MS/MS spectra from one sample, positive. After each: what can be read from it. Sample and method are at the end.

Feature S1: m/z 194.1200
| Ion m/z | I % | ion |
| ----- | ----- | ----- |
| 194.1176 | 100 | C11H16NO2+ (precursor) |
| 135.0441 | 48 | C8H7O2+ loss of C3H9N |
| 89.0598 | 38 |  |
| 58.0657 | 17 | C3H8N+ |
| 170.9732 | 14 |  |
| 107.0492 | 12 | C7H7O+ loss of C4H9NO |
| 161.0600 | 8 |  |
| 133.0861 | 7 |  |
| 149.0960 | 7 | C10H13O+ loss of CH3NO |
| 135.0803 | 6 | C9H11O+ loss of C2H5NO |
| 171.0380 | 5 |  |
| 93.0700 | 5 | C7H9+ |
| 141.9703 | 5 |  |
| 133.0647 | 5 | C9H9O+ loss of C2H7NO |
| 107.0858 | 5 | C8H11+ loss of C3H5NO2 |
| 105.0701 | 5 | C8H9+ loss of C3H7NO2 |
| 142.9777 | 4 |  |
| 149.0595 | 3 | C9H9O2+ loss of C2H7N |
Call: C11H16NO2+; most likely C11H15NO2 as [M+H]+. No structure assigned. Estimated probability 0.83. tR 0.0 min.

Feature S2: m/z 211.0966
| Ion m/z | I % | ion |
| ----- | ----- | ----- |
| 149.0599 | 100 | C9H9O2+ loss of C2H6O2 |
| 105.0336 | 59 | C7H5O+ |
| 150.0635 | 13 |  |
| 106.0368 | 7 |  |
| 109.1014 | 5 | C8H13+ |
| 95.0491 | 4 | C6H7O+ |
| 95.0856 | 4 |  |
| 99.0442 | 3 |  |
| 211.0955 | 3 | C11H15O4+ (precursor) |
| 186.9650 | 3 |  |
| 84.9596 | 2 |  |
| 81.0700 | 1 |  |
| 56.9654 | 1 |  |
| 168.0768 | 1 |  |
| 107.0853 | 1 |  |
| 57.0341 | 1 |  |
| 140.0467 | 1 |  |
| 123.0441 | 1 |  |
Call: [M+H]+ of C11H14O4; a weak lead is 2-(2-Hydroxyethoxy)ethyl benzoate, O=C(OCCOCCO)c1ccccc1 or something close to it. Likely class: Benzene and substituted derivatives. Estimated probability 0.52. tR 0.1 min.
Possible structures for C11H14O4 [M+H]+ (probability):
  2-(2-Hydroxyethoxy)ethyl benzoate, O=C(OCCOCCO)c1ccccc1: 44%
  none of these: 56%

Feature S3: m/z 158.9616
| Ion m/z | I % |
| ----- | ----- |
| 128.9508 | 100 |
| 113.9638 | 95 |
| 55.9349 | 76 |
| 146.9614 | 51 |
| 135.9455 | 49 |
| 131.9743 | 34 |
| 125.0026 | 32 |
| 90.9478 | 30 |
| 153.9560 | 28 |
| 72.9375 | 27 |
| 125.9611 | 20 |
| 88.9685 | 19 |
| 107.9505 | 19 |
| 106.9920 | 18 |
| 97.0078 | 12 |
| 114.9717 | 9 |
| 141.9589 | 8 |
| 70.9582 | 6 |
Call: Reads as inorganic or metal-containing ion. Estimated probability 0.80. tR 0.1 min.

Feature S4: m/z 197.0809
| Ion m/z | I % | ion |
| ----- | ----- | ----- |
| 174.9854 | 100 |  |
| 151.0392 | 51 | C8H7O3+ loss of C2H6O |
| 126.9555 | 50 |  |
| 105.0338 | 47 | C7H5O+ loss of C3H8O3 |
| 137.0599 | 41 | C8H9O2+ loss of C2H4O2 |
| 149.9614 | 40 |  |
| 172.9775 | 35 |  |
| 172.9526 | 35 |  |
| 109.0649 | 32 | C7H9O+ loss of C3H4O3 |
| 179.0704 | 30 | C10H11O3+ loss of H2O |
| 93.0700 | 30 | C7H9+ |
| 73.0288 | 28 | C3H5O2+ |
| 81.0701 | 25 | C6H9+ |
| 131.9510 | 24 |  |
| 95.0856 | 23 | C7H11+ |
| 125.9641 | 23 |  |
| 197.0803 | 23 | C10H13O4+ (precursor) |
| 109.1011 | 22 | C8H13+ loss of C2O4 |
Call: The ion is C10H13O4+. Estimated probability 0.98. tR 0.1 min.
Possible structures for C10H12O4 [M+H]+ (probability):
  Cantharidin, CC12C(=O)OC(=O)C1(C)C1CCC2O1: 22%
  Phomalactone acetate, CC=CC1OC(=O)C=CC1OC(C)=O: 5%
  Furanone A, CCCC1=C(C=CC(=O)O)C(=O)CO1: 3%
  none of these: 70%

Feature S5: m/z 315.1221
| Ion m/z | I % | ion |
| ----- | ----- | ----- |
| 149.0600 | 100 | C9H9O2+ |
| 105.0337 | 15 | C7H5O+ benzoyl |
| 150.0634 | 11 |  |
| 106.0369 | 1 |  |
| 308.8995 | 1 |  |
Call: [M+H]+ of C18H18O5, probably Diethylene glycol dibenzoate, O=C(OCCOCCOC(=O)c1ccccc1)c1ccccc1. Estimated probability 0.84. tR 0.0 min.
Possible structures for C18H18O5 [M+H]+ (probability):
  Diethylene glycol dibenzoate, O=C(OCCOCCOC(=O)c1ccccc1)c1ccccc1: 84%
  none of these: 16%

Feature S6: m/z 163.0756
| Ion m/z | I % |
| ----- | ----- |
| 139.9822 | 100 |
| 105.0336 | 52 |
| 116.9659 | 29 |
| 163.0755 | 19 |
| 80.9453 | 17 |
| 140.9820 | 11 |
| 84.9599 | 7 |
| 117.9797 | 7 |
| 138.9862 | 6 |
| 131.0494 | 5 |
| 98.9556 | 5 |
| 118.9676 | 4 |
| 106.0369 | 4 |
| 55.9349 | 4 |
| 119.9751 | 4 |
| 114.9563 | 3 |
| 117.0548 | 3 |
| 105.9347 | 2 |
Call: The ion is C10H11O2+. May be an in-source fragment. Some main peaks are unassigned, so the spectrum may be mixed. tR 0.0 min.

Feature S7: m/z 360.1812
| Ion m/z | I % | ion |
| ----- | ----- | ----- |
| 163.0756 | 100 | C10H11O2+ |
| 105.0339 | 42 | C7H5O+ |
| 149.0597 | 35 | C9H9O2+ |
| 300.7990 | 6 |  |
| 197.1126 | 6 |  |
| 196.1750 | 6 |  |
| 57.0706 | 5 | C4H9+ |
Call: [M+NH4]+ of C20H22O5; a weak lead is Di(propylene glycol) dibenzoate, CC(COCC(C)OC(=O)c1ccccc1)OC(=O)c1ccccc1 or something close to it. Likely class: Benzene and substituted derivatives. Estimated probability 0.67. tR 0.1 min.
Possible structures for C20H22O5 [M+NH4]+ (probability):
  Di(propylene glycol) dibenzoate, CC(COCC(C)OC(=O)c1ccccc1)OC(=O)c1ccccc1: 46%
  2-(2-benzoyloxypropoxy)propyl benzoate, CC(COC(=O)c1ccccc1)OCC(C)OC(=O)c1ccccc1: 16%
  2-(1-benzoyloxypropan-2-yloxy)propyl benzoate, CC(COC(=O)c1ccccc1)OC(C)COC(=O)c1ccccc1: 10%
  3-(3-benzoyloxypropoxy)propyl benzoate, O=C(OCCCOCCCOC(=O)c1ccccc1)c1ccccc1: 8%
  none of these: 20%

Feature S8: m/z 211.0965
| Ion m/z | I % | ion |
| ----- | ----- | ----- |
| 149.0598 | 100 | C9H9O2+ loss of C2H6O2 |
| 105.0335 | 56 | C7H5O+ |
| 150.0630 | 11 |  |
| 106.0368 | 4 |  |
| 95.0491 | 3 |  |
| 99.0442 | 2 |  |
| 211.0948 | 2 | C11H15O4+ (precursor) |
| 95.0856 | 1 |  |
| 109.1013 | 1 |  |
Call: [M+H]+ of C11H14O4; a weak lead is 2-(2-Hydroxyethoxy)ethyl benzoate, O=C(OCCOCCO)c1ccccc1 or something close to it. Likely class: Benzene and substituted derivatives. Estimated probability 0.52. tR 0.2 min.
Possible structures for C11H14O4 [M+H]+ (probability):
  2-(2-Hydroxyethoxy)ethyl benzoate, O=C(OCCOCCO)c1ccccc1: 44%
  none of these: 56%

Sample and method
Sample origin: Homo sapiens
Acquired on: Q Exactive
Time: day 7
Extract: ethanol-water (9:1)
Method: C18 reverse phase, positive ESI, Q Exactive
Material: arm skin swab
Keywords: SEED, untargeted metabolomics, fecal
